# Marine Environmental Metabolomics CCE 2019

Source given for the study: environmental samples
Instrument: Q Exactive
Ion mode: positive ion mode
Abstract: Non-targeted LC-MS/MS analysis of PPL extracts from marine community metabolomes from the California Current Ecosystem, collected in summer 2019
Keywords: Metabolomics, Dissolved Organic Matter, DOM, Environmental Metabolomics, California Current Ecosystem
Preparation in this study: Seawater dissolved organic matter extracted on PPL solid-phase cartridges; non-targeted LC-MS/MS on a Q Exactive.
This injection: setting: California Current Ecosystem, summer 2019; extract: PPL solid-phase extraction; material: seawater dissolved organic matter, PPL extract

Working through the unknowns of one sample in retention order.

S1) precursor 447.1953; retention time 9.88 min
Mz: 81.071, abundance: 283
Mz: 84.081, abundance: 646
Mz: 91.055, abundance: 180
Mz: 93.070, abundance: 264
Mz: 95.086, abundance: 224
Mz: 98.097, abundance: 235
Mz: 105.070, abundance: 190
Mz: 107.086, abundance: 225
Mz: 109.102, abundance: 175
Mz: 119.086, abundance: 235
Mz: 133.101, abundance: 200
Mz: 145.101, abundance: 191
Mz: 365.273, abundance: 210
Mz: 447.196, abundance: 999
Fragments with one fitting formula: 145.101 C11H13+, 133.101 C10H13+, 119.086 C9H11+, 109.102 C8H13+, 107.086 C8H11+, 105.070 C8H9+, 98.097 C6H12N+, 95.086 C7H11+, 93.070 C7H9+, 91.055 C7H7+, 84.081 C5H10N+, 81.071 C6H9+. Often a marker: 91.055 (benzyl or tropylium), 84.081 (lysine or pipecolate immonium); isomers are possible. Tentative formulas, best first: C23H31N2O5S+, score 0.14. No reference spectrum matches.

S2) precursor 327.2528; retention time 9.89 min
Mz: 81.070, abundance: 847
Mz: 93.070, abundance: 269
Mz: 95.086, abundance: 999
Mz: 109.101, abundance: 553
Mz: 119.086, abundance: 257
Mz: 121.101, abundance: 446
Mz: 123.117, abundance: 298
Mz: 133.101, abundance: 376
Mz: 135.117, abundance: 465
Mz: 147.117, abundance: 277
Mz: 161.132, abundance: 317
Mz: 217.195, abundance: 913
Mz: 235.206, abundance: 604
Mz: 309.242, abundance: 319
A weak lead: MG 16:2, C19H34O4, [M+H]+. (p = 0.68).
Assigned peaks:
309.242: C19H33O3+ loss of H2O
235.206: C16H27O+ loss of C3H8O3
217.195: C16H25+
161.132: C12H17+
147.117: C11H15+
135.117: C10H15+
133.101: C10H13+
123.117: C9H15+
121.101: C9H13+
119.086: C9H11+
109.101: C8H13+
95.086: C7H11+
93.070: C7H9+
81.070: C6H9+

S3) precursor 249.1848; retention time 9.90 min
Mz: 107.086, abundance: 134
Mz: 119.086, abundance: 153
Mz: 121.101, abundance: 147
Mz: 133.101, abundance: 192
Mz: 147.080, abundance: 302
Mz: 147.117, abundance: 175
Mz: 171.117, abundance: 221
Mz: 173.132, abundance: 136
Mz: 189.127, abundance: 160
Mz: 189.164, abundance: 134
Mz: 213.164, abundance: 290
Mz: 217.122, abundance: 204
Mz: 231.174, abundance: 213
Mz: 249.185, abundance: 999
Mass differences fit H2O to 231.174, 2 H2O to 213.164, C2H4O2 to 189.164. Fragments with one fitting formula: 173.132 C13H17+, 147.117 C11H15+, 147.080 C10H11O+, 133.101 C10H13+, 121.101 C9H13+, 119.086 C9H11+, 107.086 C8H11+. Formula: undetermined. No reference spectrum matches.

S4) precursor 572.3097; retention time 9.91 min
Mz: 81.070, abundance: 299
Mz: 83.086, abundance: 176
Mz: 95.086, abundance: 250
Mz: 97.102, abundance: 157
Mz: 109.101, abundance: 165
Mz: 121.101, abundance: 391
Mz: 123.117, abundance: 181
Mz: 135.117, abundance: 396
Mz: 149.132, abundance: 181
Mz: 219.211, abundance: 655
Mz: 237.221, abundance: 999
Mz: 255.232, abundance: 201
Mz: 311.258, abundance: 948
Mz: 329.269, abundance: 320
Probably SQMG 16:1, C25H46O11S, as [M+NH4]+. (p = 0.79).
Assigned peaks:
329.269: C19H37O4+
311.258: C19H35O3+
255.232: C16H31O2+
237.221: C16H29O+
219.211: C16H27+
149.132: C11H17+
135.117: C10H15+
123.117: C9H15+
121.101: C9H13+
109.101: C8H13+
97.102: C7H13+
95.086: C7H11+
83.086: C6H11+
81.070: C6H9+

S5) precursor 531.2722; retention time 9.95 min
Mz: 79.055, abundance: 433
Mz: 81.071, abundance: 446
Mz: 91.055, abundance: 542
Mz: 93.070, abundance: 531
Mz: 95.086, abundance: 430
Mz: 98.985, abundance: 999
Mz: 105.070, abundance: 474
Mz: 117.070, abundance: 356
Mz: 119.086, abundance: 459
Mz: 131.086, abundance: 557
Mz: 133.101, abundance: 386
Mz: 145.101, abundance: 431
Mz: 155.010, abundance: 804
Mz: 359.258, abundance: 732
A weak lead: LPG 20:5, C26H43O9P, [M+H]+. (p = 0.59).
Assigned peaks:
359.258: C23H35O3+
155.010: C3H8O5P+
145.101: C11H13+
133.101: C10H13+
131.086: C10H11+
119.086: C9H11+
117.070: C9H9+
105.070: C8H9+
98.985: H4O4P+
95.086: C7H11+
93.070: C7H9+
91.055: C7H7+
81.071: C6H9+
79.055: C6H7+

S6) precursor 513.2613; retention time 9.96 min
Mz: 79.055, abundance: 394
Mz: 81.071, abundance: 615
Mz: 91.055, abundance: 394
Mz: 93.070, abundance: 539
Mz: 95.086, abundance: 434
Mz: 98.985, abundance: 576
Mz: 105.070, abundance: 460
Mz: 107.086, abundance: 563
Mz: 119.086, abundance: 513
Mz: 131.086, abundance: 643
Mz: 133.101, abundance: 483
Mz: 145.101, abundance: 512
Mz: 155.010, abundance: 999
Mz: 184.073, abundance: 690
Fragments with one fitting formula: 145.101 C11H13+, 133.101 C10H13+, 131.086 C10H11+, 119.086 C9H11+, 107.086 C8H11+, 105.070 C8H9+, 95.086 C7H11+, 93.070 C7H9+, 91.055 C7H7+, 81.071 C6H9+, 79.055 C6H7+. Often a marker: 91.055 (benzyl or tropylium); isomers are possible. Tentative formulas, best first: C26H42O8P+, score 0.42. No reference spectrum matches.

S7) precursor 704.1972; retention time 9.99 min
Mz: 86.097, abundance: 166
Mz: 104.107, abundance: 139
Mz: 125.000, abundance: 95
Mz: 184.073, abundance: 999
Fragments with one fitting formula: 104.107 C5H14NO+, 86.097 C5H12N+. Formula: undetermined. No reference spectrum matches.

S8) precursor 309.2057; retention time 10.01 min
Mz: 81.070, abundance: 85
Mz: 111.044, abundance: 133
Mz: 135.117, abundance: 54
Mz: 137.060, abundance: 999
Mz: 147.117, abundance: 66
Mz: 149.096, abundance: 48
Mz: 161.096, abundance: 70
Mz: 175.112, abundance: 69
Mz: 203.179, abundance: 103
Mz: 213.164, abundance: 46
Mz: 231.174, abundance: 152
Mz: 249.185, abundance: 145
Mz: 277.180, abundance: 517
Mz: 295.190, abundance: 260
Ion C18H29O4+, likely [M+H]+ of C18H28O4; structure open. (p = 0.80).
Assigned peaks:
295.190: C17H27O4+ loss of CH2
277.180: C17H25O3+ loss of CH4O
249.185: C16H25O2+ loss of C2H4O2
231.174: C16H23O+ loss of C2H6O3
213.164: C16H21+ loss of C2H8O4
203.179: C15H23+
175.112: C12H15O+
161.096: C11H13O+
149.096: C10H13O+
147.117: C11H15+
137.060: C8H9O2+
135.117: C10H15+
111.044: C6H7O2+
81.070: C6H9+

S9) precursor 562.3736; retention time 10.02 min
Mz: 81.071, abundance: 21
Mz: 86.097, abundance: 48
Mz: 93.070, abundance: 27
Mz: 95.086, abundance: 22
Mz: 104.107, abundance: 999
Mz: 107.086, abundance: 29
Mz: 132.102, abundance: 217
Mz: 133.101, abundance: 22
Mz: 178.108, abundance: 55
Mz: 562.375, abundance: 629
Tentatively LDGCC 22:6, CCC=CCC=CCC=CCC=CCC=CCC=CCCC(=O)OCC(O)COC(OCC[N+](C)(C)C)C(=O)[O-] or a related isomer (C32H51NO7, [M+H]+). (p = 0.66).
Chance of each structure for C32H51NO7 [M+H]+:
LDGCC 22:6, CCC=CCC=CCC=CCC=CCC=CCC=CCCC(=O)OCC(O)COC(OCC[N+](C)(C)C)C(=O)[O-] (66%)
CCC=CCC=CCC=CCC=CCC=CCC=CCCC(=O)OC(CO)COC(OCC[N+](C)(C)C)C(=O)[O-] (in silico) (3%)
none of these (31%)
Assigned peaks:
562.375: C32H52NO7+ (precursor)
178.108: C7H16NO4+
132.102: C6H14NO2+
104.107: C5H14NO+
86.097: C5H12N+

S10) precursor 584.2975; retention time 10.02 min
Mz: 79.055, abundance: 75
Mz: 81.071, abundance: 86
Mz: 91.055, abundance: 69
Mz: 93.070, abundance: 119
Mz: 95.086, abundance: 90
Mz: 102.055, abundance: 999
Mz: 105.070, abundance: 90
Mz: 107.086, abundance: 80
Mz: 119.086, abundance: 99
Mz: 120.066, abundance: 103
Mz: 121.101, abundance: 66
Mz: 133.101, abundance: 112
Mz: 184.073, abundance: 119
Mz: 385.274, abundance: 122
Ion formula probably C29H47NO9P+. A better scan would help confirm this. (p = 0.81).
Assigned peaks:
385.274: C25H37O3+
184.073: C5H15NO4P+
133.101: C10H13+
121.101: C9H13+
120.066: C4H10NO3+
119.086: C9H11+
107.086: C8H11+
105.070: C8H9+
102.055: C4H8NO2+
95.086: C7H11+
93.070: C7H9+
91.055: C7H7+
81.071: C6H9+
79.055: C6H7+

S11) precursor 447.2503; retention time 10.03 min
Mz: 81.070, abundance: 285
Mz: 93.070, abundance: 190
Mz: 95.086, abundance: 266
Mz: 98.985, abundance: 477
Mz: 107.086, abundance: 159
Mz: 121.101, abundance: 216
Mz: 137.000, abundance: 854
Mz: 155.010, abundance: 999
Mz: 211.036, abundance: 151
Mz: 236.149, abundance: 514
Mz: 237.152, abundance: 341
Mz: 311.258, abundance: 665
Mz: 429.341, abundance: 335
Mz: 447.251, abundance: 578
Ion formula probably C22H40O7P+. Likely class: Glycerophospholipids. (p = 0.78).
Assigned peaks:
447.251: C22H40O7P+ (precursor)
311.258: C19H35O3+
211.036: C6H12O6P+
155.010: C3H8O5P+
137.000: C3H6O4P+
121.101: C9H13+
107.086: C8H11+
98.985: H4O4P+
95.086: C7H11+
93.070: C7H9+
81.070: C6H9+

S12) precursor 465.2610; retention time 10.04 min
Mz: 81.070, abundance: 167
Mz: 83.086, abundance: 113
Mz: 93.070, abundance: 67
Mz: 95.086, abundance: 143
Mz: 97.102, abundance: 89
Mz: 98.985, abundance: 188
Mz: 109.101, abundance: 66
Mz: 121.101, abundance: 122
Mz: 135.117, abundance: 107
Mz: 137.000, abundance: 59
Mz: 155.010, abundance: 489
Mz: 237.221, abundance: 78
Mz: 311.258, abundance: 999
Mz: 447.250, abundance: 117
Ion formula probably C22H42O8P+. (p = 0.81).
Assigned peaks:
311.258: C19H35O3+
237.221: C16H29O+
155.010: C3H8O5P+
137.000: C3H6O4P+
135.117: C10H15+
121.101: C9H13+
109.101: C8H13+
98.985: H4O4P+
97.102: C7H13+
95.086: C7H11+
93.070: C7H9+
83.086: C6H11+
81.070: C6H9+

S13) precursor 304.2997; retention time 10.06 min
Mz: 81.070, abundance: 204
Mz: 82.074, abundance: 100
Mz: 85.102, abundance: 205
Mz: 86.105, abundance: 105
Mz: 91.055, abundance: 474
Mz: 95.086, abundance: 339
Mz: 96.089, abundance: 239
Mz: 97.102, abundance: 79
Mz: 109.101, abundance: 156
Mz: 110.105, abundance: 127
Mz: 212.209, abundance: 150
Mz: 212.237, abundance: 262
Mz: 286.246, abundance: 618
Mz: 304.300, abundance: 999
Ion formula C21H38N+; adduct and structure open. (p = 0.96).
Assigned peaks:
304.300: C21H38N+ (precursor)
212.237: C14H30N+ loss of C7H8
109.101: C8H13+
97.102: C7H13+
95.086: C7H11+
91.055: C7H7+
85.102: C6H13+
81.070: C6H9+

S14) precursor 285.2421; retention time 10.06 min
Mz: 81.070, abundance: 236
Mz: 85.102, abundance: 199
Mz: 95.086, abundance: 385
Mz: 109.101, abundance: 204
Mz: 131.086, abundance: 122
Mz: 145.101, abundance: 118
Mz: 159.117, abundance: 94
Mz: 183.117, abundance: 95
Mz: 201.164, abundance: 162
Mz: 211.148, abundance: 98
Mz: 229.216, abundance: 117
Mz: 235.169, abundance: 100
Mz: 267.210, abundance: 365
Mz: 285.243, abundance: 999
Ion formula C17H33O3+; adduct and structure open. A better scan would help confirm this. (p = 0.98).
Assigned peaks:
285.243: C17H33O3+ (precursor)
229.216: C14H29O2+ loss of C3H4O
201.164: C15H21+ loss of C2H12O3
145.101: C11H13+
131.086: C10H11+
109.101: C8H13+
95.086: C7H11+
85.102: C6H13+
81.070: C6H9+

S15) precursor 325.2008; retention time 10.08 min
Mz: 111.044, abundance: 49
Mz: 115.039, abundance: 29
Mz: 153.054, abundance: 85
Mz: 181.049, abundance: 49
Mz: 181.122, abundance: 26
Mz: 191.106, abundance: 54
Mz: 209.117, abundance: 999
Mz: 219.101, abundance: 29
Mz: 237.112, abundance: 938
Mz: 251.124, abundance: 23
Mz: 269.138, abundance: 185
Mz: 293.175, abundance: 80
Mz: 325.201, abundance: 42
Ion C18H29O5+, likely [M+H]+ of C18H28O5; structure open. (p = 0.84).
Assigned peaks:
325.201: C18H29O5+ (precursor)
293.175: C17H25O4+ loss of CH4O
237.112: C13H17O4+ loss of C5H12O
209.117: C12H17O3+
191.106: C12H15O2+
181.049: C9H9O4+
153.054: C8H9O3+
111.044: C6H7O2+

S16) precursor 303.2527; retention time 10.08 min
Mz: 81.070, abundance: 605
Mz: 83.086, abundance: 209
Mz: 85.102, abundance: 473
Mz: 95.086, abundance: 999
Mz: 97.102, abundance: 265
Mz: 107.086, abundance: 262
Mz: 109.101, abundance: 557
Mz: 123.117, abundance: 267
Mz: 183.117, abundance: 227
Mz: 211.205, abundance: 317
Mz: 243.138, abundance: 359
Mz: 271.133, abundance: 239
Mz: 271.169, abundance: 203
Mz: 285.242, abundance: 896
A weak lead: MG 14:0, C17H34O4, [M+H]+. (p = 0.62).
Assigned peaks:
285.242: C17H33O3+ loss of H2O
211.205: C14H27O+ loss of C3H8O3
123.117: C9H15+
109.101: C8H13+
107.086: C8H11+
97.102: C7H13+
95.086: C7H11+
85.102: C6H13+
83.086: C6H11+
81.070: C6H9+

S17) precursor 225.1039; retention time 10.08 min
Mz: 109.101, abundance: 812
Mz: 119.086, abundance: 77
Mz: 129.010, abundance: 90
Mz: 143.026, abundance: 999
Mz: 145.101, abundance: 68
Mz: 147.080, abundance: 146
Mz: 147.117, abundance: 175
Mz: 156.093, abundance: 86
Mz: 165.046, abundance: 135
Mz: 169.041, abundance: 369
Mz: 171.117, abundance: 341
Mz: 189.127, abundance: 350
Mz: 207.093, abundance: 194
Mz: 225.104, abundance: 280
Ion C13H18ClO+, likely [M+H]+ of C13H17ClO; structure open. (p = 0.79).
Assigned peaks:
225.104: C13H18ClO+ (precursor)
207.093: C13H16Cl+ loss of H2O
189.127: C13H17O+ loss of HCl
171.117: C13H15+ loss of H3ClO
169.041: C9H10ClO+ loss of C4H8
165.046: C10H10Cl+ loss of C3H8O
147.117: C11H15+ loss of C2H3ClO
147.080: C10H11O+ loss of C3H7Cl
145.101: C11H13+ loss of C2H5ClO
143.026: C7H8ClO+ loss of C6H10
129.010: C6H6ClO+ loss of C7H12
119.086: C9H11+
109.101: C8H13+

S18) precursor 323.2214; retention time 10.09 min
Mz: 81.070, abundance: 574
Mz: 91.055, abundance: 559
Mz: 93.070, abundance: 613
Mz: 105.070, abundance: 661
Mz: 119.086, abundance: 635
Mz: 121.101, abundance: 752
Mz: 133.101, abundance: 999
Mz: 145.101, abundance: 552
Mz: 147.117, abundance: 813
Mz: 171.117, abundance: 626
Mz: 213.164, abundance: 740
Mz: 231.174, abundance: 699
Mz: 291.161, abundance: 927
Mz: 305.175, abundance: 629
A weak lead: MG 16:4, C19H30O4, [M+H]+. (p = 0.55).
Assigned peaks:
213.164: C16H21+
171.117: C13H15+
147.117: C11H15+
145.101: C11H13+
133.101: C10H13+
121.101: C9H13+
119.086: C9H11+
105.070: C8H9+
93.070: C7H9+
91.055: C7H7+
81.070: C6H9+

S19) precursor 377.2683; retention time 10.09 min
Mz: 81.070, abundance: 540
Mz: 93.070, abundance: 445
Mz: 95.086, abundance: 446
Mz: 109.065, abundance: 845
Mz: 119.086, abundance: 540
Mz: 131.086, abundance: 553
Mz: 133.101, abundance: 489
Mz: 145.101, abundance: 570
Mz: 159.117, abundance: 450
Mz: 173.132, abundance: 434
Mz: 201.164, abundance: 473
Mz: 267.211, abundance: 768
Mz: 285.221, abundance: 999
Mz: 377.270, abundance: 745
Ion formula C23H37O4+; adduct and structure open. (p = 1.00).
Assigned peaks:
377.270: C23H37O4+ (precursor)
267.211: C20H27+
201.164: C15H21+
173.132: C13H17+
159.117: C12H15+
145.101: C11H13+
133.101: C10H13+
131.086: C10H11+
119.086: C9H11+
109.065: C7H9O+
95.086: C7H11+
93.070: C7H9+
81.070: C6H9+

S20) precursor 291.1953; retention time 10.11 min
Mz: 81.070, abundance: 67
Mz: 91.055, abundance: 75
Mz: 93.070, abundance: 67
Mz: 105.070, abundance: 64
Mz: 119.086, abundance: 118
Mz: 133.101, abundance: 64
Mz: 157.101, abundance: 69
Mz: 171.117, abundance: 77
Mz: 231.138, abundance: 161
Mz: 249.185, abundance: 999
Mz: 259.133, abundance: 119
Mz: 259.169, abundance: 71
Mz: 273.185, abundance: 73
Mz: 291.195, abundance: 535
Ion formula C18H27O3+; adduct and structure open. A better scan would help confirm this. (p = 0.98).
Assigned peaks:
291.195: C18H27O3+ (precursor)
273.185: C18H25O2+ loss of H2O
259.169: C17H23O2+ loss of CH4O
249.185: C16H25O2+ loss of C2H2O
231.138: C15H19O2+ loss of C3H8O
171.117: C13H15+
157.101: C12H13+
133.101: C10H13+
119.086: C9H11+
105.070: C8H9+
93.070: C7H9+
91.055: C7H7+
81.070: C6H9+

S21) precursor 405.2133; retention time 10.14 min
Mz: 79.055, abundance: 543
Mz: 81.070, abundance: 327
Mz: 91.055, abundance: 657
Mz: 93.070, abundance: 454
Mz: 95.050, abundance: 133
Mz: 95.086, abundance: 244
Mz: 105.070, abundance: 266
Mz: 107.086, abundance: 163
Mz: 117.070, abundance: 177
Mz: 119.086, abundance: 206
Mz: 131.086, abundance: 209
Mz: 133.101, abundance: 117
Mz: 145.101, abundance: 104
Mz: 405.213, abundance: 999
Fragments with one fitting formula: 145.101 C11H13+, 133.101 C10H13+, 131.086 C10H11+, 119.086 C9H11+, 117.070 C9H9+, 107.086 C8H11+, 105.070 C8H9+, 95.086 C7H11+, 95.050 C6H7O+, 93.070 C7H9+, 91.055 C7H7+, 81.070 C6H9+, 79.055 C6H7+. Often a marker: 91.055 (benzyl or tropylium); isomers are possible. Tentative formulas, best first: C20H29N4O5+, score 0.44. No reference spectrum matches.

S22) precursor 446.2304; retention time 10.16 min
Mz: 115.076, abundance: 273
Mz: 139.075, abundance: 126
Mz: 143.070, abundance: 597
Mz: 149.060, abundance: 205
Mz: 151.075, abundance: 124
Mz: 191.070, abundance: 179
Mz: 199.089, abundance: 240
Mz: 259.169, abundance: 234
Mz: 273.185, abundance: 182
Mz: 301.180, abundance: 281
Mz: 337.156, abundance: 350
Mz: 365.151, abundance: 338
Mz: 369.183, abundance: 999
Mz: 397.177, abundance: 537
Tentative formulas, best first: C21H37NO7P+, score 0.63. The first would be C21H36NO7P as [M+H]+. If C21H37NO7P+: assigned ions: 397.177 C20H30O6P+, 369.183 C19H30O5P+, 365.151 C19H26O5P+, 337.156 C18H26O4P+, 301.180 C19H25O3+, 273.185 C18H25O2+, 259.169 C17H23O2+, 191.070 C11H11O3+, 151.075 C9H11O2+, 149.060 C9H9O2+, 143.070 C7H11O3+, 139.075 C8H11O2+, 115.076 C6H11O2+. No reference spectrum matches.

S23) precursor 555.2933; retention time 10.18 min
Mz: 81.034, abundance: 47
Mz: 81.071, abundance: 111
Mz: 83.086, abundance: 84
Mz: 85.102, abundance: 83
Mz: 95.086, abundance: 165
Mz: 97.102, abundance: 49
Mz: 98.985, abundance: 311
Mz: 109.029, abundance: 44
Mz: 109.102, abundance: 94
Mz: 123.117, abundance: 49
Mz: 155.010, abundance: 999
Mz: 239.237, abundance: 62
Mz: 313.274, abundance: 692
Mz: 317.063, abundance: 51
Probably LPI 16:0, C25H49O12P, as [M+H-H2O]+. (p = 0.83).
Assigned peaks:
317.063: C9H18O10P+
313.274: C19H37O3+
239.237: C16H31O+
155.010: C3H8O5P+
123.117: C9H15+
109.102: C8H13+
109.029: C6H5O2+
98.985: H4O4P+
97.102: C7H13+
95.086: C7H11+
85.102: C6H13+
83.086: C6H11+
81.071: C6H9+
81.034: C5H5O+

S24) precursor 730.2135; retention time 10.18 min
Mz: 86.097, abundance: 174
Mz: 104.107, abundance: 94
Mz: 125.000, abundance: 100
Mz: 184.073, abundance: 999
Fragments with one fitting formula: 104.107 C5H14NO+, 86.097 C5H12N+. Formula: undetermined. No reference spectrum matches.

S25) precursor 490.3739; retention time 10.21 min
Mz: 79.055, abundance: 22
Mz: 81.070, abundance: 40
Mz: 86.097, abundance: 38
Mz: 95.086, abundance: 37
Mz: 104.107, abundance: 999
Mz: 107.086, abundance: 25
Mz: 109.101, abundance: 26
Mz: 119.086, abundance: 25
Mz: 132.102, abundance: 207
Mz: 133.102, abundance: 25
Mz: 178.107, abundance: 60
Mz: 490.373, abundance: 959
[M+H]+ of C26H51NO7; probably LDGCC 16:0, CCCCCCCCCCCCCCCC(=O)OCC(O)COC(OCC[N+](C)(C)C)C(=O)[O-] or a near isomer. (p = 0.79).
Chance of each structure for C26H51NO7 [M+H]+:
LDGCC 16:0, CCCCCCCCCCCCCCCC(=O)OCC(O)COC(OCC[N+](C)(C)C)C(=O)[O-] (79%)
none of these (21%)
Assigned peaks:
490.373: C26H52NO7+ (precursor)
178.107: C7H16NO4+
132.102: C6H14NO2+
104.107: C5H14NO+
81.070: C6H9+

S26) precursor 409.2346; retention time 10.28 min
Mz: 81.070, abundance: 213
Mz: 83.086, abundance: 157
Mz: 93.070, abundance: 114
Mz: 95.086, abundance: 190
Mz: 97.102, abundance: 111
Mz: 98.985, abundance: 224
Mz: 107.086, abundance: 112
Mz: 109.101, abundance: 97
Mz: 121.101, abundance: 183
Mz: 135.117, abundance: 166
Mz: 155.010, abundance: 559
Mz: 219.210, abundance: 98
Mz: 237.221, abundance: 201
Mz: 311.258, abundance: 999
A weak lead: LPA 16:1, C19H37O7P, [M+H]+. (p = 0.55).
Assigned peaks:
311.258: C19H35O3+ loss of H3PO4
237.221: C16H29O+
219.210: C16H27+
155.010: C3H8O5P+
135.117: C10H15+
121.101: C9H13+
109.101: C8H13+
107.086: C8H11+
98.985: H4O4P+
97.102: C7H13+
95.086: C7H11+
93.070: C7H9+
83.086: C6H11+
81.070: C6H9+

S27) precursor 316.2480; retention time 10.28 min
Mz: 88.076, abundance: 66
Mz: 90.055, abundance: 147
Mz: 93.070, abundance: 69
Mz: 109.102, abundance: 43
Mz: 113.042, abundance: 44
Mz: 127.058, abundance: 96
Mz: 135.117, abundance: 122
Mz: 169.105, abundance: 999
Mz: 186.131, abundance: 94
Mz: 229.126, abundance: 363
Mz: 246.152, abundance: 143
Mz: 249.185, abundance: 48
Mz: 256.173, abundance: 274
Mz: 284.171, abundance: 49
Ion formula C17H34NO4+; adduct and structure open. A better scan would help confirm this. Much of the strong signal is not assigned to this ion.

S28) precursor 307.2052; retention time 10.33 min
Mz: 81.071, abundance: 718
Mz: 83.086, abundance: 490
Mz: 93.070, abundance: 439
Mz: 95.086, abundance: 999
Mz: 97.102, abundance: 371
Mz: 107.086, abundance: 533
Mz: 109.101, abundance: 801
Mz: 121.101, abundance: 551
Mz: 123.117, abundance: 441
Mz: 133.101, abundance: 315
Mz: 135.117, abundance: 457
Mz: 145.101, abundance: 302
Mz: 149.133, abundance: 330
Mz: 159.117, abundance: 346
Ion formula C22H27O+; adduct and structure open. A better scan would help confirm this. (p = 0.96).
Assigned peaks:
159.117: C12H15+
149.133: C11H17+
145.101: C11H13+
135.117: C10H15+
133.101: C10H13+
123.117: C9H15+
121.101: C9H13+
109.101: C8H13+
107.086: C8H11+
97.102: C7H13+
95.086: C7H11+
93.070: C7H9+
83.086: C6H11+
81.071: C6H9+

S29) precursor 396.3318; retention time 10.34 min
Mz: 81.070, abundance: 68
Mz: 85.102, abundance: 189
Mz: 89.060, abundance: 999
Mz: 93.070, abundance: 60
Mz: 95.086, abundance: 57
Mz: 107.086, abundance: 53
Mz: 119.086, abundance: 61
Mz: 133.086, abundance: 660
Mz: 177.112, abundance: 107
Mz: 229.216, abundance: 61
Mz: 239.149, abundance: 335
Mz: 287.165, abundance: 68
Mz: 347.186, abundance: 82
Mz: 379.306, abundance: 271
Ion C20H46NO6+, likely [M+NH4]+ of C20H42O6; structure open. Likely class: Organooxygen compounds. (p = 0.90).
Chance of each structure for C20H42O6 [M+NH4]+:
2-[2-[2-[2-(2-decoxyethoxy)ethoxy]ethoxy]ethoxy]ethanol, CCCCCCCCCCOCCOCCOCCOCCOCCO (52%)
CCCCC(C)CCCCOCCOCCOCCOCCOCCO (6%)
CCCCCCC(C)CCOCCOCCOCCOCCOCCO (5%)
CC(C)CCCCCCCOCCOCCOCCOCCOCCO (4%)
CCCCCC(C)CCCOCCOCCOCCOCCOCCO (4%)
none of these (29%)
Assigned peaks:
379.306: C20H43O6+ loss of NH3
239.149: C10H23O6+
177.112: C8H17O4+
133.086: C6H13O3+
119.086: C9H11+
107.086: C8H11+
95.086: C7H11+
93.070: C7H9+
89.060: C4H9O2+
85.102: C6H13+
81.070: C6H9+
